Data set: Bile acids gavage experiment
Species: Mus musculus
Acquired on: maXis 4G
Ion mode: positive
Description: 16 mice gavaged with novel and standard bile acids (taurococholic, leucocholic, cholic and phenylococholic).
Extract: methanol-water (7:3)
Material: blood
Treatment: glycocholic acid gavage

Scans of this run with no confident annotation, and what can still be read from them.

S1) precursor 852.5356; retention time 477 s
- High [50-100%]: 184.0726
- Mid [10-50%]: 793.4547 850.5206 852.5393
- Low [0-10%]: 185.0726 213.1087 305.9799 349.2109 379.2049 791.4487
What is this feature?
Best ion formula, uncertain: C46H79NO11P+.
Chance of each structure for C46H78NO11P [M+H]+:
CCCCCC=CCC=CCC=CCCCCC(=O)OCC(COP(=O)([O-])OCC[N+](C)(C)C)OC(=O)CCCC=CCC1C(=O)CC(O)C1C=CC(O)CCCCC 0.08
other 0.92

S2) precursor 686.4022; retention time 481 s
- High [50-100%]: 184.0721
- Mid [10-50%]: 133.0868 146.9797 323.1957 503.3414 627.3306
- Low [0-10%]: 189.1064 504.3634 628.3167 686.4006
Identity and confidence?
Best ion formula, uncertain: C33H62NNaO10P+. This ion alone may not settle the call.

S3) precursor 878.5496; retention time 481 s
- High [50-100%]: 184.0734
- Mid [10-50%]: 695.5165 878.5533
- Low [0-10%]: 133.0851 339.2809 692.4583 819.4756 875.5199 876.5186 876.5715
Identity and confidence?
Peaks explained: 819.4756 C45H72O11P+, 692.4583 C39H67NO7P+. Probably PC 40:8;O3, C48H80NO11P, as [M+H]+.

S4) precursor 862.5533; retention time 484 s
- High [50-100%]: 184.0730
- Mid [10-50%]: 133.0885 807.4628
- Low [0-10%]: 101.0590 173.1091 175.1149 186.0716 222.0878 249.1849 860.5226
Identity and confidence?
Best ion formula, uncertain: C46H82NNaO10P+. This ion alone may not settle the call.

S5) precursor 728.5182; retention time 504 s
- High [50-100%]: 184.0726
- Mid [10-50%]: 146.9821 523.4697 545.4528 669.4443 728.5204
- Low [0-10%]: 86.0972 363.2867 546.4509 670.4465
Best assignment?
Best ion formula, uncertain: C38H76NNaO8P+. Class: Glycerophospholipids.

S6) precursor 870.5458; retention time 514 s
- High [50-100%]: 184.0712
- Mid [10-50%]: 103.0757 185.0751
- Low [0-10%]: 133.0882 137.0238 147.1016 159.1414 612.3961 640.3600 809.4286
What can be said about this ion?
Main product ions: 640.3600 C33H55NO9P+, 147.1016 C7H15O3+, 137.0238 C7H5O3+, 103.0757 C5H11O2+. Best ion formula, uncertain: C46H81NO12P+.

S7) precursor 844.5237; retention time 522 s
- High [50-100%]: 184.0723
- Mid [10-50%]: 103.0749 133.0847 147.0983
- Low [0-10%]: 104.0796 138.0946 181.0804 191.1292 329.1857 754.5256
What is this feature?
Tentatively the lipid PC 38:6 (C46H80NO8P, [M+K]+). This ion alone may not settle the call.

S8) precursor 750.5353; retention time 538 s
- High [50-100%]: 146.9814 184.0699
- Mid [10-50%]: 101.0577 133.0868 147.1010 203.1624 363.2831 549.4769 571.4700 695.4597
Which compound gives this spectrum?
Best ion formula, uncertain: C43H77NO7P+. A better scan would help confirm this.

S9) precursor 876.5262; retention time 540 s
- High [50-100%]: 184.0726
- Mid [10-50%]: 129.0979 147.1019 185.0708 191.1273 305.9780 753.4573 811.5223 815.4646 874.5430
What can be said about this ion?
Best ion formula, uncertain: C46H80NNaO11P+. This ion alone may not settle the call.

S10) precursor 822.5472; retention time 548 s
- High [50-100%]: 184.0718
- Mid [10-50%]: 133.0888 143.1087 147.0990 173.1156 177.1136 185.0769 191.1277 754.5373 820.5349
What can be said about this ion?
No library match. Formula: undetermined.
